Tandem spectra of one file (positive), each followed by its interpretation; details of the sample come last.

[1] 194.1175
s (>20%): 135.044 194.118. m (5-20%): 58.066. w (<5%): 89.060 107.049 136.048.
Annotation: [M]+ of C11H16NO2; a weak lead is (4-carboxyphenyl)methyl-trimethylazanium, C[N+](C)(C)Cc1ccc(C(=O)O)cc1 or something close to it. RT = 303 s.
Possible structures for C11H16NO2 [M]+ (probability): (4-carboxyphenyl)methyl-trimethylazanium, C[N+](C)(C)Cc1ccc(C(=O)O)cc1 (0.40); (3-carboxyphenyl)methyl-trimethylazanium, C[N+](C)(C)Cc1cccc(C(=O)O)c1 (0.06); something else (0.54)
Fragment ions: 194.118: precursor; 135.044: C8H7O2+; 107.049: C7H7O+; 58.066: C3H8N+

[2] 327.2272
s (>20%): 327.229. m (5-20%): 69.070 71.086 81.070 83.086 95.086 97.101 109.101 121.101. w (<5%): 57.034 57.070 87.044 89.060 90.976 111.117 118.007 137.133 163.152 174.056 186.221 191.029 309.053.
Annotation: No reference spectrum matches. Tentative formulas, best first: C17H31N2O4+ 0.43. Low-mass fragments fit 137.133 C10H17+, 121.101 C9H13+, 111.117 C8H15+, 109.101 C8H13+, 97.101 C7H13+, 95.086 C7H11+, 89.060 C4H9O2+, 87.044 C4H7O2+, 83.086 C6H11+, 81.070 C6H9+, 71.086 C5H11+, 69.070 C5H9+, 57.070 C4H9+, 57.034 C3H5O+. RT = 294 s

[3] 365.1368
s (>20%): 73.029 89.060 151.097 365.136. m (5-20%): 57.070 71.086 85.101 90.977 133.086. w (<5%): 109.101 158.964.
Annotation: Ion C20H22NaO5+, likely [M+Na]+ of C20H22O5; structure open. This ion alone may not settle the call. RT = 301 s.
Fragment ions: 365.136: precursor; 151.097: C6H15O4+; 109.101: C8H13+; 85.101: C6H13+; 73.029: C3H5O2+; 71.086: C5H11+; 57.070: C4H9+

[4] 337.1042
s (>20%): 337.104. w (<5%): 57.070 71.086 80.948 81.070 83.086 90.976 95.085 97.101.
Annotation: Best ion formula, uncertain: C18H18NaO5+. A better scan would help confirm this. RT = 297 s.
Fragment ions: 337.104: precursor; 97.101: C7H13+; 95.085: C7H11+; 83.086: C6H11+; 81.070: C6H9+; 71.086: C5H11+; 57.070: C4H9+

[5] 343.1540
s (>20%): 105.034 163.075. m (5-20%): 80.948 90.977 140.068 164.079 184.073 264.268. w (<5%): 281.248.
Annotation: Tentatively Di(propylene glycol) dibenzoate, CC(COCC(C)OC(=O)c1ccccc1)OC(=O)c1ccccc1 (C20H22O5, [M+H]+). RT = 293 s.
Possible structures for C20H22O5 [M+H]+ (probability): Di(propylene glycol) dibenzoate, CC(COCC(C)OC(=O)c1ccccc1)OC(=O)c1ccccc1 (0.59); 2-(2-benzoyloxypropoxy)propyl benzoate, CC(COC(=O)c1ccccc1)OCC(C)OC(=O)c1ccccc1 (0.11); 3-(3-benzoyloxypropoxy)propyl benzoate, O=C(OCCCOCCCOC(=O)c1ccccc1)c1ccccc1 (0.10); 2-(1-benzoyloxypropan-2-yloxy)propyl benzoate, CC(COC(=O)c1ccccc1)OC(C)COC(=O)c1ccccc1 (0.09); something else (0.11)
Fragment ions: 184.073: C9H12O4+•; 163.075: C10H11O2+; 105.034: C7H5O+

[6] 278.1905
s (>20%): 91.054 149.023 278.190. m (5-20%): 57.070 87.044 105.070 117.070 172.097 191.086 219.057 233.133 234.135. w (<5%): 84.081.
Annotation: The ion is C20H24N+. RT = 302 s

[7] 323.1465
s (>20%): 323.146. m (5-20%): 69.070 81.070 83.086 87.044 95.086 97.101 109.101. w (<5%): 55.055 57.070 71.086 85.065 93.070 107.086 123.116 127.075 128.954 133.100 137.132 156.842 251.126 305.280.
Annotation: Best ion formula, uncertain: C15H24NaO6+. RT = 302 s.
Fragment ions: 323.146: precursor; 251.126: C12H20NaO4+; 137.132: C10H17+; 133.100: C10H13+; 127.075: C7H11O2+; 123.116: C9H15+; 109.101: C8H13+; 107.086: C8H11+; 97.101: C7H13+; 95.086: C7H11+; 93.070: C7H9+; 87.044: C4H7O2+; 85.065: C5H9O+; 83.086: C6H11+; 81.070: C6H9+; 71.086: C5H11+; 69.070: C5H9+; 57.070: C4H9+; 55.055: C4H7+

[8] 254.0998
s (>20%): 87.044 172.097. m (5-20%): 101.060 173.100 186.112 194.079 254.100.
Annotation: Tentatively 2-[acetyl(2-acetyloxyethyl)amino]ethyl acetate, CC(=O)OCCN(CCOC(C)=O)C(C)=O (C10H17NO5, [M+Na]+). RT = 292 s.
Possible structures for C10H17NO5 [M+Na]+ (probability): 2-[acetyl(2-acetyloxyethyl)amino]ethyl acetate, CC(=O)OCCN(CCOC(C)=O)C(C)=O (0.65); something else (0.35)
Fragment ions: 254.100: precursor; 194.079: C8H13NNaO3+; 186.112: C9H16NO3+; 172.097: C8H14NO3+; 101.060: C5H9O2+; 87.044: C4H7O2+

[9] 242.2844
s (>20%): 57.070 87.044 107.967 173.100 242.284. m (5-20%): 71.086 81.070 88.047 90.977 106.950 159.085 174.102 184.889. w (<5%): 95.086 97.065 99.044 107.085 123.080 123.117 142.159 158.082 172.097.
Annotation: The ion is C16H36N+. Much of the strong signal is not assigned to this ion. RT = 295 s

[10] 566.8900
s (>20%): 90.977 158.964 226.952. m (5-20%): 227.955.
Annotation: Likely inorganic or metal-containing ion. RT = 305 s

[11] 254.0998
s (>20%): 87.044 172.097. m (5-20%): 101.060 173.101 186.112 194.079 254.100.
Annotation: Tentatively 2-[acetyl(2-acetyloxyethyl)amino]ethyl acetate, CC(=O)OCCN(CCOC(C)=O)C(C)=O (C10H17NO5, [M+Na]+). RT = 303 s.
Possible structures for C10H17NO5 [M+Na]+ (probability): 2-[acetyl(2-acetyloxyethyl)amino]ethyl acetate, CC(=O)OCCN(CCOC(C)=O)C(C)=O (0.65); something else (0.35)
Fragment ions: 254.100: precursor; 194.079: C8H13NNaO3+; 186.112: C9H16NO3+; 172.097: C8H14NO3+; 101.060: C5H9O2+; 87.044: C4H7O2+

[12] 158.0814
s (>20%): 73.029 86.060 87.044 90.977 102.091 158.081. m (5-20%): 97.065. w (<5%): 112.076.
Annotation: Best ion formula, uncertain: C7H12NO3+. RT = 301 s.
Fragment ions: 158.081: precursor; 112.076: C6H10NO+; 102.091: C5H12NO+; 97.065: C6H9O+; 87.044: C4H7O2+; 86.060: C4H8NO+; 73.029: C3H5O2+

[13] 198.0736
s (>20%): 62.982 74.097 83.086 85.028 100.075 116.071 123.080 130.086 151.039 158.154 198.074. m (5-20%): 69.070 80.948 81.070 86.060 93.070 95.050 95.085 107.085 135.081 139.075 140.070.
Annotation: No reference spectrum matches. Formula: undetermined. Low-mass fragments fit 116.071 C5H10NO2+, 86.060 C4H8NO+, 85.028 C4H5O2+, 74.097 C4H12N+, 69.070 C5H9+. RT = 298 s

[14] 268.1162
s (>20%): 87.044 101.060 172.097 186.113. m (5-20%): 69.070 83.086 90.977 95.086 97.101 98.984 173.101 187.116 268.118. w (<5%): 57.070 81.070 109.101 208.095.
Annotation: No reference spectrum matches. Tentative formulas, best first: C13H18NO5+ 0.11. Low-mass fragments fit 97.101 C7H13+, 95.086 C7H11+, 87.044 C4H7O2+, 83.086 C6H11+, 69.070 C5H9+. RT = 300 s

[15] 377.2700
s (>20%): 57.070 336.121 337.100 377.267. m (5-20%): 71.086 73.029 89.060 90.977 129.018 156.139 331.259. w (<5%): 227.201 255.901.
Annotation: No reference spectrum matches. Formula: undetermined. Low-mass fragments fit 156.139 C9H18NO+, 89.060 C4H9O2+, 73.029 C3H5O2+, 71.086 C5H11+, 57.070 C4H9+. RT = 296 s

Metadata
Organism or sample type: Homo sapiens
Mass spectrometer: Q Exactive
Run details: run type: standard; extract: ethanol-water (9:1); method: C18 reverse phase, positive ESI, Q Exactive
